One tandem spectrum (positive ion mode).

MsmsSpectrum(Spectrum="F1", Pepmass=128.1068, mz=[83.0862,128.1066,82.0657,55.0552,84.0447,63.0800], ab=[999,639,469,365,281,250], annotation=["C6H11+","C7H14NO+ precursor","C5H8N+","C4H7+","C4H6NO+",""])
C7H14NO+; most likely C7H13NO as [M+H]+. No structure assigned. tR 1631 s. Collision energy 30.
Candidates for C7H13NO [M+H]+, with the chance of each: 0.48 N-Cyclohexylformamide, O=CNC1CCCCC1 | 0.31 Cyclohexanecarboxamide, NC(=O)C1CCCCC1 | 0.04 4,5,5-trimethylpyrrolidin-2-one, CC1CC(=O)NC1(C)C | 0.17 other

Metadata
Organism or sample type: Homo sapiens
Instrument: Agilent 6545 QTOF
Strain: MDA-MB-231
Extract: 80% methanol
Material: breast cancer cells
Genotype: control (empty vector)
This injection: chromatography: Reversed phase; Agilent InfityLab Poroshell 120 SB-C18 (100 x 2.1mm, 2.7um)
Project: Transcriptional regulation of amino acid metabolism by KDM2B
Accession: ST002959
